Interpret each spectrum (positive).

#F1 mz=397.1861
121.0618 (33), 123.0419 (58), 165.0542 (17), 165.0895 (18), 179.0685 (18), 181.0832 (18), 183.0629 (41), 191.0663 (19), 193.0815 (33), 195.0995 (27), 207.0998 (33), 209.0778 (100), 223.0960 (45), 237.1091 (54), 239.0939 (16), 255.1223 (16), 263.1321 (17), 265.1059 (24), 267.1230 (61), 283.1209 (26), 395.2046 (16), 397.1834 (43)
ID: Probably not a sample metabolite as such: calcium adduct ion, CaC14H33N2O8+. Retention time: 8.4 min.

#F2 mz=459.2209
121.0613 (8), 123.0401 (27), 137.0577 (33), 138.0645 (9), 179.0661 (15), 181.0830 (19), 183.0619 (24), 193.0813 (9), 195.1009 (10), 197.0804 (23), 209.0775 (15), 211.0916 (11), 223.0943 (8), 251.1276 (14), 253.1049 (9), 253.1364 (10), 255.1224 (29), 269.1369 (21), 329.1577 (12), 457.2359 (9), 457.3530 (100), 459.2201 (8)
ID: Probably not a sample metabolite as such: magnesium adduct ion, MgC16H38N3O8Cl+. Retention time: 8.2 min.

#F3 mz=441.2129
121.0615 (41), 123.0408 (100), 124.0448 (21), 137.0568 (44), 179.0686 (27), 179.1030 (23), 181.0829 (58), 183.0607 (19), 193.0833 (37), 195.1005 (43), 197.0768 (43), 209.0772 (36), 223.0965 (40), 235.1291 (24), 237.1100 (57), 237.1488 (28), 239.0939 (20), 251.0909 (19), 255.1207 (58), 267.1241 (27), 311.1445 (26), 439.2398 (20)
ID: Ranked ion formulas (unconfirmed): C23H29N4O5+ (score 0.22, explains 89%). Retention time: 8.3 min.

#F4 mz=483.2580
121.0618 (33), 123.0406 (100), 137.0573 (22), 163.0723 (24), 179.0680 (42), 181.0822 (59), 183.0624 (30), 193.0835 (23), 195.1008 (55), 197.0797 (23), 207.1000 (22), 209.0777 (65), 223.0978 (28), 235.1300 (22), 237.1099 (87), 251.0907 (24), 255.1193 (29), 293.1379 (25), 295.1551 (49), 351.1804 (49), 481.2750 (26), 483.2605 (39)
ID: Best ion formula, uncertain: C23H40NaO9+. This scan alone may not settle the call. Retention time: 8.5 min.
Annotated peaks: 237.1099: C13H17O4+; 235.1300: C14H19O3+; 207.1000: C12H15O3+; 197.0797: C10H13O4+; 195.1008: C11H15O3+; 193.0835: C11H13O3+; 183.0624: C9H11O4+; 181.0822: C8H14NaO3+; 179.0680: C10H11O3+; 163.0723: C8H12NaO2+; 121.0618: C6H10NaO+

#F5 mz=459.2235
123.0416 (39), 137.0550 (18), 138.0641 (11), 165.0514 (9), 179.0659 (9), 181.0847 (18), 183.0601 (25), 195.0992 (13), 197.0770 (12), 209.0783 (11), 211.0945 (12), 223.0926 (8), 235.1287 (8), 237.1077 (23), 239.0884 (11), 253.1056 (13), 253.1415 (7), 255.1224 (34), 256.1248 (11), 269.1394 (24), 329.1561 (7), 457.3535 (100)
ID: Probably not a sample metabolite as such: magnesium adduct ion, MgC16H38N3O8Cl+. Retention time: 8.2 min.

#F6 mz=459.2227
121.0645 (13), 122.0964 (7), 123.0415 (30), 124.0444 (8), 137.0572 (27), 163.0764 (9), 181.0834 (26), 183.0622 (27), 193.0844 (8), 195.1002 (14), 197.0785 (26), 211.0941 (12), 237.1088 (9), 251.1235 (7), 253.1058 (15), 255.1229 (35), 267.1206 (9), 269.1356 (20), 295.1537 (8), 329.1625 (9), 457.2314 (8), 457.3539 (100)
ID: Probably not a sample metabolite as such: magnesium adduct ion, MgC16H38N3O8Cl+. Retention time: 8.3 min.

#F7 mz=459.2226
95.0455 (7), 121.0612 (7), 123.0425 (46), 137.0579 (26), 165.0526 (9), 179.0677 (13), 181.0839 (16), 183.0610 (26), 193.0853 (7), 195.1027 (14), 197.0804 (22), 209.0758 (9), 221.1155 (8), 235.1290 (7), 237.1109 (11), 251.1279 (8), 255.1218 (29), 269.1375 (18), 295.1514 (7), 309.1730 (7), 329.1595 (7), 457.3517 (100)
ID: Probably not a sample metabolite as such: magnesium adduct ion, MgC16H38N3O8Cl+. Retention time: 8.3 min.

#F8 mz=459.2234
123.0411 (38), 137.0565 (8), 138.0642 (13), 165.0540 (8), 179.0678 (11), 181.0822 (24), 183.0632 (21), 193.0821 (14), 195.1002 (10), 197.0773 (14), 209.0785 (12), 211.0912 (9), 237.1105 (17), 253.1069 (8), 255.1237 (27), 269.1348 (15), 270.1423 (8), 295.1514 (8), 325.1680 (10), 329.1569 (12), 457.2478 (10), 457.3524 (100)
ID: Probably not a sample metabolite as such: magnesium adduct ion, MgC16H38N3O8Cl+. Retention time: 8.5 min.

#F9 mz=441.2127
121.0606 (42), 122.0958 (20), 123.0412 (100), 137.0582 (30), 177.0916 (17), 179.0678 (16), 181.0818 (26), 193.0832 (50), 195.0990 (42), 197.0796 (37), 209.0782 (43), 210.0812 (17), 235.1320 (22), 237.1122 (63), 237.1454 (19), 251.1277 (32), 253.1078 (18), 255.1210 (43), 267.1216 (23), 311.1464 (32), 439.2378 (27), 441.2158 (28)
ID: Ranked ion formulas (unconfirmed): C23H29N4O5+ (score 0.38, explains 88%). By mass alone: 122.0958 C8H12N+. Retention time: 8.3 min.

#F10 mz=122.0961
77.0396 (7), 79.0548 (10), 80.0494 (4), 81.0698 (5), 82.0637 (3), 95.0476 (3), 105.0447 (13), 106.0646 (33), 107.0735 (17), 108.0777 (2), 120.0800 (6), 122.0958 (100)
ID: Composition C8H12N+; not identified further. This scan alone may not settle the call. Retention time: 8.2 min.

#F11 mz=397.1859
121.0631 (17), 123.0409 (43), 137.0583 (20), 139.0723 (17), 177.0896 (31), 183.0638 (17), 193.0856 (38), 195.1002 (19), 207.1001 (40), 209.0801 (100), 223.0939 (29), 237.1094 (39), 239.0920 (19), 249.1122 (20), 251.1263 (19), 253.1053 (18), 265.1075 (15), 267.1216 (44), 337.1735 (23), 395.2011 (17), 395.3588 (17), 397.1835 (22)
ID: Best ion formula, uncertain: C20H29O8+. This scan alone may not settle the call. Retention time: 8.5 min.

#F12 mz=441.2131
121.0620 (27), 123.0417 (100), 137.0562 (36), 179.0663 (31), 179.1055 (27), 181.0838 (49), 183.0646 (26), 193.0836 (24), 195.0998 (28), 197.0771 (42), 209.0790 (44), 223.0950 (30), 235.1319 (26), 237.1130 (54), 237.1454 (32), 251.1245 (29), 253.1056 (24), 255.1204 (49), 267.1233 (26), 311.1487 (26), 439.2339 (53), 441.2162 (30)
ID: Unassigned. Retention time: 8.3 min.

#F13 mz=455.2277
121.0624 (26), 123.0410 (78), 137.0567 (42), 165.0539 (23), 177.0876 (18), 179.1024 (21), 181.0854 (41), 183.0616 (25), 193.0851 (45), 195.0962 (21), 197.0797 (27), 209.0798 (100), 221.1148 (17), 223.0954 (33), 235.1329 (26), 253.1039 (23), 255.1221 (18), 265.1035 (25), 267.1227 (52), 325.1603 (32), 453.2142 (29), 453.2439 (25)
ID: C21H36NaO9+; most likely C21H36O9 as [M+Na]+. No structure assigned. Retention time: 8.2 min.
Annotated peaks: 265.1035: C12H18NaO5+; 253.1039: C13H17O5+; 223.0954: C12H15O4+; 221.1148: C13H17O3+; 209.0798: C11H13O4+; 197.0797: C10H13O4+; 195.0962: C9H16NaO3+; 193.0851: C11H13O3+; 183.0616: C7H12NaO4+; 179.1024: C9H16NaO2+; 177.0876: C9H14NaO2+; 165.0539: C9H9O3+; 137.0567: C6H10NaO2+

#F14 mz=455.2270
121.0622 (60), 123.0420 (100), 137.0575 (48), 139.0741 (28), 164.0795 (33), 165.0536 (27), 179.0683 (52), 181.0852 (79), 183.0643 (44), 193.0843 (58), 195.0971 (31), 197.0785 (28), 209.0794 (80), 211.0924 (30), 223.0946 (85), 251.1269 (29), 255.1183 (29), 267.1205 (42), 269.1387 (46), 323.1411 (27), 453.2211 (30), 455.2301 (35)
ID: Best ion formula, uncertain: C21H36NaO9+. This scan alone may not settle the call. Retention time: 8.3 min.
Annotated peaks: 267.1205: C14H19O5+; 255.1183: C11H20NaO5+; 251.1269: C14H19O4+; 223.0946: C12H15O4+; 211.0924: C9H16NaO4+; 209.0794: C11H13O4+; 197.0785: C10H13O4+; 195.0971: C9H16NaO3+; 193.0843: C11H13O3+; 183.0643: C9H11O4+; 181.0852: C10H13O3+; 179.0683: C10H11O3+; 165.0536: C9H9O3+; 139.0741: C8H11O2+; 137.0575: C8H9O2+; 121.0622: C6H10NaO+

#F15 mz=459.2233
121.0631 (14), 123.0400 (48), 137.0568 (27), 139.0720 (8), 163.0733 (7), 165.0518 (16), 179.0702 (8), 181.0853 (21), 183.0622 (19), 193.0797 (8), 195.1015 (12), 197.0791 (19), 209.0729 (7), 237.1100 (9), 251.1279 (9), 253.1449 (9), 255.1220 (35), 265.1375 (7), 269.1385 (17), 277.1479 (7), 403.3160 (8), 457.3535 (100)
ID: Probably not a sample metabolite as such: magnesium adduct ion, MgC16H38N3O8Cl+. Retention time: 8.2 min.

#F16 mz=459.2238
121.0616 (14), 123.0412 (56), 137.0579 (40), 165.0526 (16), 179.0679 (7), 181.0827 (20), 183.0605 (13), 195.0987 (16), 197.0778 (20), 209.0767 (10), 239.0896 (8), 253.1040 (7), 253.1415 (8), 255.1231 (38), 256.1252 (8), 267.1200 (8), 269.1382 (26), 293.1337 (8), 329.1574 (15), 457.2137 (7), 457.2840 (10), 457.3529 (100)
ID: Probably not a sample metabolite as such: magnesium adduct ion, MgC16H38N3O8Cl+. Retention time: 8.5 min.

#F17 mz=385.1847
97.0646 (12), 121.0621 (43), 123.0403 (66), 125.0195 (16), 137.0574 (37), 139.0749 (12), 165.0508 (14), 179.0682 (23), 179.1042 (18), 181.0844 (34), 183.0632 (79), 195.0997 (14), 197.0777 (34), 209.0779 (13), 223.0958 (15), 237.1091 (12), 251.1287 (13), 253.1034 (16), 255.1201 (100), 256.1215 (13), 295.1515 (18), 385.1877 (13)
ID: Best ion formula, uncertain: C17H30NaO8+. Retention time: 8.2 min.
Annotated peaks: 295.1515: C16H23O5+ (loss of CH7NaO3); 255.1201: C13H19O5+; 253.1034: C11H18NaO5+; 209.0779: C11H13O4+; 195.0997: C11H15O3+; 183.0632: C9H11O4+; 181.0844: C10H13O3+; 179.1042: C11H15O2+; 179.0682: C10H11O3+; 165.0508: C7H10NaO3+; 139.0749: C8H11O2+; 137.0574: C8H9O2+; 125.0195: C4H6NaO3+; 121.0621: C6H10NaO+; 97.0646: C6H9O+

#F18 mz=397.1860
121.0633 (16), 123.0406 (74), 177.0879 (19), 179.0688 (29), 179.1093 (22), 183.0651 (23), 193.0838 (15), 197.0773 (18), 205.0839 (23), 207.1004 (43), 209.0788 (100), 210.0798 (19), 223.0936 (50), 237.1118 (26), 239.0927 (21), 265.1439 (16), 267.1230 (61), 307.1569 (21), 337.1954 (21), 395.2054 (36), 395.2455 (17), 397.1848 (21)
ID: Best ion formula, uncertain: C20H29O8+. This scan alone may not settle the call. Retention time: 8.4 min.

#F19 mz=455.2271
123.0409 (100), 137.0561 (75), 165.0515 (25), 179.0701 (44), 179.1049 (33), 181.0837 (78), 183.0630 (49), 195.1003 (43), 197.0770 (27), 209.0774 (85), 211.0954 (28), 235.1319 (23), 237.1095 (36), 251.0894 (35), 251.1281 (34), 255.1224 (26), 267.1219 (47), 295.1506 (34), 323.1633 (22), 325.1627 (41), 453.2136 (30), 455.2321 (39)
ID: Best ion formula, uncertain: C21H36NaO9+. This scan alone may not settle the call. Retention time: 8.3 min.
Annotated peaks: 325.1627: C17H25O6+; 237.1095: C13H17O4+; 235.1319: C14H19O3+; 211.0954: C11H15O4+; 209.0774: C9H14NaO4+; 197.0770: C8H14NaO4+; 195.1003: C11H15O3+; 183.0630: C9H11O4+; 181.0837: C10H13O3+; 179.1049: C11H15O2+; 165.0515: C7H10NaO3+; 137.0561: C6H10NaO2+

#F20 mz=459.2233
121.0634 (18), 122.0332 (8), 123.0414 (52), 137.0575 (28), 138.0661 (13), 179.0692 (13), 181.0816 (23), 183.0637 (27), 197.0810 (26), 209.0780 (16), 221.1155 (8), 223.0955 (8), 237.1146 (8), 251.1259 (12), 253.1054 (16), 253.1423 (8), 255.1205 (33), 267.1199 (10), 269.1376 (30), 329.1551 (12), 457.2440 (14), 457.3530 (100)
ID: Probably not a sample metabolite as such: magnesium adduct ion, MgC16H38N3O8Cl+. Retention time: 8.3 min.

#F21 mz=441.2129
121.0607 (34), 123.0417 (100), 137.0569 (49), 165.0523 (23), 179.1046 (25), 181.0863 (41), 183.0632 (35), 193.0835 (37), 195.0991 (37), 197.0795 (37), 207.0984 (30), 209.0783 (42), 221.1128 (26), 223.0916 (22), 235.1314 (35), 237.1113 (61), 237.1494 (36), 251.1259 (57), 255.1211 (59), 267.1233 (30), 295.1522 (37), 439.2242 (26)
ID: Ranked ion formulas (unconfirmed): C23H29N4O5+ (score 0.34, explains 91%). Neutral losses: C6H10O4 to 295.1522. Retention time: 8.3 min.

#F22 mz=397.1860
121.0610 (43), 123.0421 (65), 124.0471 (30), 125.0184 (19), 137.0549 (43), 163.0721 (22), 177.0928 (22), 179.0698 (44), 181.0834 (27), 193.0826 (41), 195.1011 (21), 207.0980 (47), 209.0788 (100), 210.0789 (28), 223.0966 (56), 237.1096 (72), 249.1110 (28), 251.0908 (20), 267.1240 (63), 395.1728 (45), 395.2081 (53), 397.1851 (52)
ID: Probably not a sample metabolite as such: calcium adduct ion, CaC14H33N2O8+. Retention time: 8.3 min.

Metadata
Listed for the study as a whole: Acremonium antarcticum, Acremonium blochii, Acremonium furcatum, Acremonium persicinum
Instrument: impact HD
Preparation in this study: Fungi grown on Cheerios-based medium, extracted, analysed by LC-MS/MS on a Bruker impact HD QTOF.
This injection: method: LC-MS/MS, Bruker impact HD; medium: Cheerios-based medium
Data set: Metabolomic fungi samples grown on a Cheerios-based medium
